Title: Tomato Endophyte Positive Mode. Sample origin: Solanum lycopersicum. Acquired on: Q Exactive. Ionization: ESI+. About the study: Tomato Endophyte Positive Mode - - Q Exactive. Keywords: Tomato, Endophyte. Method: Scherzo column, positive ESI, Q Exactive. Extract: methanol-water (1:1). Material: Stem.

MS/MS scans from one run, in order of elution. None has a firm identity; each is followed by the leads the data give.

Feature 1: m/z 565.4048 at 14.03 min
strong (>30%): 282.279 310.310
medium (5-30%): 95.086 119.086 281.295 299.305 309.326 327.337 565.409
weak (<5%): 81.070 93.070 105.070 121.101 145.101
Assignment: Ion formula probably C40H53O2+. This scan alone may not settle the call. Much of the strong signal is not assigned to this ion.

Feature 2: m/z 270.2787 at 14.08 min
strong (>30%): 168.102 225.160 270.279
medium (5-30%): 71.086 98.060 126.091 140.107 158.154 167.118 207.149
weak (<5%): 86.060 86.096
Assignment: By mass alone: 158.154 C9H20NO+, 71.086 C5H11+. No confident formula. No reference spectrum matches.

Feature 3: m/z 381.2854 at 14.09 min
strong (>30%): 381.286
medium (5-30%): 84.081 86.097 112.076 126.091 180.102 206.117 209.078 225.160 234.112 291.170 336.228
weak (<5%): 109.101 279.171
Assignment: Neutral losses: C2H7N to 336.228. By mass alone: 126.091 C7H12NO+, 112.076 C6H10NO+, 109.101 C8H13+, 86.097 C5H12N+, 84.081 C5H10N+. Often a marker: 86.097 (leucine or isoleucine immonium), 84.081 (lysine or pipecolate immonium); isomers are possible. Tentative formulas, best first: C20H37N4O3+ 0.10. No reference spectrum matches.

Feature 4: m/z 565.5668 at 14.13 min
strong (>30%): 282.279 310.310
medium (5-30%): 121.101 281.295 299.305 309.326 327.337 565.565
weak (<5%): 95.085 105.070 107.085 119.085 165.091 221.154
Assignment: [M+H]+ of C36H72N2O2; probably N-[2-(hexadecanoylamino)ethyl]octadecanamide, CCCCCCCCCCCCCCCCCC(=O)NCCNC(=O)CCCCCCCCCCCCCCC or a near isomer.
Peak formulas, by exact mass: 95.085 C7H11+ | 119.085 C9H11+ | 121.101 C9H13+ | 221.154 C14H21O2+ | 281.295 C18H37N2+ | 282.279 C18H36NO+ | 299.305 C18H39N2O+ | 309.326 C20H41N2+ | 310.310 C20H40NO+ | 327.337 C20H43N2O+ | 565.565 precursor
Possible structures for C36H72N2O2 [M+H]+ (probability): N-[2-(hexadecanoylamino)ethyl]octadecanamide, CCCCCCCCCCCCCCCCCC(=O)NCCNC(=O)CCCCCCCCCCCCCCC: 0.72 | not listed: 0.28

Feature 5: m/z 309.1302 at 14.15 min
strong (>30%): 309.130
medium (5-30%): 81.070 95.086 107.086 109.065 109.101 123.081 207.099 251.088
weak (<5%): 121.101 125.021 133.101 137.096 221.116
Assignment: Ion formula probably C14H22NaO6+. This scan alone may not settle the call.
Peak formulas, by exact mass: 81.070 C6H9+ | 95.086 C7H11+ | 107.086 C8H11+ | 109.065 C7H9O+ | 109.101 C8H13+ | 121.101 C9H13+ (loss of C5H9NaO6) | 123.081 C8H11O+ (loss of C6H11NaO5) | 125.021 C4H6NaO3+ (loss of C10H16O3) | 133.101 C10H13+ (loss of C4H9NaO6) | 137.096 C9H13O+ (loss of C5H9NaO5) | 207.099 C10H16NaO3+ (loss of C4H6O3) | 251.088 C11H16NaO5+ (loss of C3H6O) | 309.130 precursor

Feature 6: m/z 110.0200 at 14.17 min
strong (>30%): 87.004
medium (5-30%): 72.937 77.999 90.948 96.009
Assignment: Reads as magnesium adduct ion (MgC2H4N3O+).

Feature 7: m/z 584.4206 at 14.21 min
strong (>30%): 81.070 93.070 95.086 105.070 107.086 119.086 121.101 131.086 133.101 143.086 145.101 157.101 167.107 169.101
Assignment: By mass alone: 169.101 C13H13+, 157.101 C12H13+, 145.101 C11H13+, 143.086 C11H11+, 133.101 C10H13+, 131.086 C10H11+, 121.101 C9H13+, 119.086 C9H11+, 107.086 C8H11+, 105.070 C8H9+, 95.086 C7H11+, 93.070 C7H9+, 81.070 C6H9+. No confident formula. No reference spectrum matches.

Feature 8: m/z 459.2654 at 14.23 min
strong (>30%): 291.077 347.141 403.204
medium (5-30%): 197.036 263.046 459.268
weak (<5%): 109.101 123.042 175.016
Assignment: Ion formula probably C27H40O4P+.
Peak formulas, by exact mass: 175.016 C6H8O4P+ | 197.036 C9H10O3P+ | 263.046 C13H12O4P+ (loss of C14H28) | 291.077 C15H16O4P+ (loss of C12H24) | 347.141 C19H24O4P+ (loss of C8H16) | 403.204 C23H32O4P+ (loss of C4H8) | 459.268 precursor

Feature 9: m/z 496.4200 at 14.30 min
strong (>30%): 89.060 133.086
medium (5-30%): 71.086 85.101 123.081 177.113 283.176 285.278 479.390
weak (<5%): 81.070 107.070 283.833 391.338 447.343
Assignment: Tentatively 3,6,9,12,15,18-Hexaoxadotriacontan-1-ol, CCCCCCCCCCCCCCOCCOCCOCCOCCOCCOCCO or a related isomer (C26H54O7, [M+NH4]+). Class: Organooxygen compounds.
Peak formulas, by exact mass: 71.086 C5H11+ | 85.101 C6H13+ | 107.070 C4H11O3+ | 123.081 C8H11O+ | 283.176 C12H27O7+
Possible structures for C26H54O7 [M+NH4]+ (probability): 3,6,9,12,15,18-Hexaoxadotriacontan-1-ol, CCCCCCCCCCCCCCOCCOCCOCCOCCOCCOCCO: 0.57 | not listed: 0.43

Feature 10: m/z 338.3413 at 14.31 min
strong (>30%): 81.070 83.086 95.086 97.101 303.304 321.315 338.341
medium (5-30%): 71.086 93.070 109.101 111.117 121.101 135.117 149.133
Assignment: Likely formula C22H43NO ([M+H]+, ion C22H44NO+).
Peak formulas, by exact mass: 71.086 C5H11+ | 81.070 C6H9+ | 83.086 C6H11+ | 93.070 C7H9+ | 95.086 C7H11+ | 97.101 C7H13+ | 109.101 C8H13+ | 111.117 C8H15+ | 121.101 C9H13+ | 135.117 C10H15+ | 149.133 C11H17+ (loss of C11H27NO) | 303.304 C22H39+ (loss of H2O + NH3) | 321.315 C22H41O+ (loss of NH3) | 338.341 precursor

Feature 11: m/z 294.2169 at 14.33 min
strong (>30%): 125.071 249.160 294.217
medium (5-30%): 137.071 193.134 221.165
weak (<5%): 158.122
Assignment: Neutral losses: C2H7N to 249.160. Tentative formulas, best first: C16H28N3O2+ 0.70. Under C16H28N3O2+: main product ions: 249.160 C14H21N2O2+, 221.165 C13H21N2O+, 193.134 C11H17N2O+, 137.071 C7H9N2O+, 125.071 C6H9N2O+. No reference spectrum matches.

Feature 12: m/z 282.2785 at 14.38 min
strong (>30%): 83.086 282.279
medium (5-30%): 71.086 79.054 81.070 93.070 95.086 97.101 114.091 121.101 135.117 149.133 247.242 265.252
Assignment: A weak lead: FA 18:1 amide, C18H35NO, [M+H]+.
Peak formulas, by exact mass: 71.086 C5H11+ | 79.054 C6H7+ | 81.070 C6H9+ | 83.086 C6H11+ (loss of C12H25NO) | 93.070 C7H9+ (loss of C11H27NO) | 95.086 C7H11+ (loss of C11H25NO) | 97.101 C7H13+ (loss of C11H23NO) | 114.091 C6H12NO+ (loss of C12H24) | 121.101 C9H13+ (loss of C9H23NO) | 135.117 C10H15+ (loss of C8H21NO) | 149.133 C11H17+ (loss of C7H19NO) | 247.242 C18H31+ (loss of H2O + NH3) | 265.252 C18H33O+ (loss of NH3) | 282.279 precursor

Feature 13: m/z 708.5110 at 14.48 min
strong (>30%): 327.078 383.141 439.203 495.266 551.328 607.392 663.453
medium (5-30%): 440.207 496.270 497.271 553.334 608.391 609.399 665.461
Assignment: Neutral losses: C2H7N to 663.453. Tentative formulas, best first: C44H71NO4P+ 0.11. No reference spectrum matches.

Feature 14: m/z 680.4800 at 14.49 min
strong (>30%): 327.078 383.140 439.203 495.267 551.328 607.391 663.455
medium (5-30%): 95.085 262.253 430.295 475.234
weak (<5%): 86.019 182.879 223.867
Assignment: [M+NH4]+ of C42H63O4P; best candidate, uncertain: Tris(2,4-di-tert-butylphenyl)phosphate, CC(C)(C)c1ccc(OP(=O)(Oc2ccc(C(C)(C)C)cc2C(C)(C)C)Oc2ccc(C(C)(C)C)cc2C(C)(C)C)c(C(C)(C)C)c1. Class: Organic phosphoric acids and derivatives.
Peak formulas, by exact mass: 95.085 C7H11+ | 262.253 C18H32N+ | 327.078 C18H16O4P+ | 383.140 C22H24O4P+ | 439.203 C26H32O4P+ | 495.267 C30H40O4P+ (loss of C12H27N) | 551.328 C34H48O4P+ (loss of C8H19N) | 607.391 C38H56O4P+ (loss of C4H11N) | 663.455 C42H64O4P+ (loss of NH3)
Possible structures for C42H63O4P [M+NH4]+ (probability): Tris(2,4-di-tert-butylphenyl)phosphate, CC(C)(C)c1ccc(OP(=O)(Oc2ccc(C(C)(C)C)cc2C(C)(C)C)Oc2ccc(C(C)(C)C)cc2C(C)(C)C)c(C(C)(C)C)c1: 0.66 | not listed: 0.34

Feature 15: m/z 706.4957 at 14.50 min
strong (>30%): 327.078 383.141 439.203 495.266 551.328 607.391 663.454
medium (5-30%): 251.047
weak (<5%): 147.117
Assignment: Tentative formulas, best first: C44H69NO4P+ 0.10. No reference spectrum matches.

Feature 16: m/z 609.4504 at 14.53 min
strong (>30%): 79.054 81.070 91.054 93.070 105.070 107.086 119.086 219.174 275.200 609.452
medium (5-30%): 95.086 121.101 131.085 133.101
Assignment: Ion formula probably C39H61O5+.
Peak formulas, by exact mass: 79.054 C6H7+ | 81.070 C6H9+ | 91.054 C7H7+ | 93.070 C7H9+ | 95.086 C7H11+ | 105.070 C8H9+ | 107.086 C8H11+ | 119.086 C9H11+ | 121.101 C9H13+ | 131.085 C10H11+ | 133.101 C10H13+ | 219.174 C15H23O+ | 275.200 C18H27O2+ | 609.452 precursor

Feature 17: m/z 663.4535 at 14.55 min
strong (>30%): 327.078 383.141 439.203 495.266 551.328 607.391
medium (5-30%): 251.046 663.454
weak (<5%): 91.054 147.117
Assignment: Neutral losses: C4H8 to 607.391. Tentative formulas, best first: C42H64O4P+ 0.57. If right, neutral C42H63O4P, [M+H]+. Under C42H64O4P+: fragments: 607.391 C38H56O4P+, 551.328 C34H48O4P+, 495.266 C30H40O4P+, 439.203 C26H32O4P+, 383.141 C22H24O4P+, 327.078 C18H16O4P+, 251.046 C12H12O4P+. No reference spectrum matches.

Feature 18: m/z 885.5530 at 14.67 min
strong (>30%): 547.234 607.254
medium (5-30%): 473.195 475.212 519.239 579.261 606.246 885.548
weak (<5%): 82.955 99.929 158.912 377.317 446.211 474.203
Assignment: Tentatively Pheophytin-b, C=Cc1c(C)c2cc3nc(c4c5[nH]c(cc6nc(cc1[nH]2)C(C=O)=C6CC)c(C)c5C(=O)C4C(=O)OC)C(CCC(=O)OCC=C(C)CCCC(C)CCCC(C)CCCC(C)C)C3C or a related isomer (C55H72N4O6, [M+H]+). Class: Tetrapyrroles and derivatives.
Peak formulas, by exact mass: 446.211 C31H28NO2+ | 473.195 C29H29O6+ | 519.239 C32H31N4O3+ | 547.234 C33H31N4O4+ | 579.261 C34H35N4O5+ | 606.246 C35H34N4O6+• | 607.254 C35H35N4O6+ | 885.548 precursor
Possible structures for C55H72N4O6 [M+H]+ (probability): Pheophytin-b, C=Cc1c(C)c2cc3nc(c4c5[nH]c(cc6nc(cc1[nH]2)C(C=O)=C6CC)c(C)c5C(=O)C4C(=O)OC)C(CCC(=O)OCC=C(C)CCCC(C)CCCC(C)CCCC(C)C)C3C: 0.64 | not listed: 0.36

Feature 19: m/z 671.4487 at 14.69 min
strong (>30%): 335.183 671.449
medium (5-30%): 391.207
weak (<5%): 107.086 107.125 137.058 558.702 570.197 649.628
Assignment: Likely formula C38H64O8 ([M+Na]+, ion C38H64NaO8+).
Peak formulas, by exact mass: 107.086 C8H11+ | 335.183 C17H28NaO5+ | 391.207 C20H32NaO6+ | 671.449 precursor

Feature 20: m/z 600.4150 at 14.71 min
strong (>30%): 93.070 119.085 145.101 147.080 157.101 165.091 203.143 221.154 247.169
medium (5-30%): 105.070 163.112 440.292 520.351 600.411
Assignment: By mass alone: 163.112 C11H15O+, 157.101 C12H13+, 145.101 C11H13+, 119.085 C9H11+, 105.070 C8H9+, 93.070 C7H9+. No confident formula. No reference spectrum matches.

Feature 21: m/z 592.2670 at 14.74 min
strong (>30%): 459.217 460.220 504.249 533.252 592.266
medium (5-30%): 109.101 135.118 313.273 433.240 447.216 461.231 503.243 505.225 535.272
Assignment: By mass alone: 109.101 C8H13+. No confident formula. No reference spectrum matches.

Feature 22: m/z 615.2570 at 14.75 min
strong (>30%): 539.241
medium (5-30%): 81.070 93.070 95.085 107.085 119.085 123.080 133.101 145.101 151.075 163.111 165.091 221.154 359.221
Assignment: By mass alone: 145.101 C11H13+, 133.101 C10H13+, 119.085 C9H11+, 107.085 C8H11+, 95.085 C7H11+, 93.070 C7H9+, 81.070 C6H9+. Tentative formulas, best first: C36H39O9+ 0.19; C34H40NaO9+ 0.08. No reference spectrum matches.

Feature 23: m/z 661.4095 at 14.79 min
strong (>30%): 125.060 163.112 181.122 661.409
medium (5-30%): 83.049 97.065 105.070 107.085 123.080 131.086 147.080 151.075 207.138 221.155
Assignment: Tentative formulas, best first: C41H57O7+ 0.73. If right, neutral C41H56O7, [M+H]+. Under C41H57O7+: peaks explained: 207.138 C13H19O2+, 181.122 C11H17O2+, 163.112 C11H15O+, 151.075 C9H11O2+, 147.080 C10H11O+, 131.086 C10H11+, 125.060 C7H9O2+, 123.080 C8H11O+, 107.085 C8H11+, 105.070 C8H9+, 97.065 C6H9O+, 83.049 C5H7O+. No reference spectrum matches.

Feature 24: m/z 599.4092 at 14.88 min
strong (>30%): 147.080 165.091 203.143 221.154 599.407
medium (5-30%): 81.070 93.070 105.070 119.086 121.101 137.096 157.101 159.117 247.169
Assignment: Ion formula probably C40H55O4+.
Peak formulas, by exact mass: 81.070 C6H9+ | 93.070 C7H9+ | 105.070 C8H9+ | 119.086 C9H11+ | 121.101 C9H13+ | 137.096 C9H13O+ | 147.080 C10H11O+ | 157.101 C12H13+ | 159.117 C12H15+ | 165.091 C10H13O2+ | 203.143 C14H19O+ | 221.154 C14H21O2+ | 247.169 C16H23O2+ | 599.407 precursor

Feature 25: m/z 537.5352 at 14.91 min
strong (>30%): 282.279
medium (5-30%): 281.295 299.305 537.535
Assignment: [M+H]+ of C34H68N2O2; probably N-[2-(hexadecanoylamino)ethyl]hexadecanamide, CCCCCCCCCCCCCCCC(=O)NCCNC(=O)CCCCCCCCCCCCCCC or a near isomer.
Peak formulas, by exact mass: 281.295 C18H37N2+ | 282.279 C18H36NO+ | 299.305 C18H39N2O+ | 537.535 precursor
Possible structures for C34H68N2O2 [M+H]+ (probability): N-[2-(hexadecanoylamino)ethyl]hexadecanamide, CCCCCCCCCCCCCCCC(=O)NCCNC(=O)CCCCCCCCCCCCCCC: 0.73 | 2-hexyl-N-[2-(2-hexyldecanoylamino)ethyl]decanamide, CCCCCCCCC(CCCCCC)C(=O)NCCNC(=O)C(CCCCCC)CCCCCCCC: 0.04 | not listed: 0.23

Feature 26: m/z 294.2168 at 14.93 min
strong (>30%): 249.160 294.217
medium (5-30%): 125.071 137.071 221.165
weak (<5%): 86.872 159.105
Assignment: Neutral losses: C2H7N to 249.160. Tentative formulas, best first: C16H28N3O2+ 0.63. If right, neutral C16H27N3O2, [M+H]+. Under C16H28N3O2+: fragments: 249.160 C14H21N2O2+, 221.165 C13H21N2O+, 137.071 C7H9N2O+, 125.071 C6H9N2O+. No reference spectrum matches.

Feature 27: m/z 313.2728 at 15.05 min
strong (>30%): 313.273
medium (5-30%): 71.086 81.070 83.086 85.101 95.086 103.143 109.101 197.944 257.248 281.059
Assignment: Probably MG 16:0, C19H38O4, as [M+H-H2O]+.
Peak formulas, by exact mass: 71.086 C5H11+ | 81.070 C6H9+ | 83.086 C6H11+ | 85.101 C6H13+ | 95.086 C7H11+ | 109.101 C8H13+ | 257.248 C16H33O2+ (loss of C3H4O) | 313.273 precursor

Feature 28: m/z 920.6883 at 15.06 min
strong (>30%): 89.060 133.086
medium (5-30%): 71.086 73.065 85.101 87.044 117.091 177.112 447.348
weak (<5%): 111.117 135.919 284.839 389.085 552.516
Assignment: Tentatively CCCCCCCCCCCCCCCCOCCOCCOCCOCCOCCOCCOCCOCCOCCOCCOCCOCCOCCOCCOCCO or a related isomer (C46H94O16, [M+NH4]+).
Peak formulas, by exact mass: 71.086 C5H11+ | 73.065 C4H9O+ | 85.101 C6H13+ | 87.044 C4H7O2+ | 89.060 C4H9O2+ | 117.091 C6H13O2+ | 133.086 C6H13O3+ | 177.112 C8H17O4+ | 447.348 C28H47O4+
Possible structures for C46H94O16 [M+NH4]+ (probability): CCCCCCCCCCCCCCCCOCCOCCOCCOCCOCCOCCOCCOCCOCCOCCOCCOCCOCCOCCOCCO: 0.37 | not listed: 0.63

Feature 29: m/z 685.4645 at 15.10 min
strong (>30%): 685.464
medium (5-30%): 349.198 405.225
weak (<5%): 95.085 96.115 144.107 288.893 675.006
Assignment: By mass alone: 95.085 C7H11+. Tentative formulas, best first: C39H66NaO8+ 0.37. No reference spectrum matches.
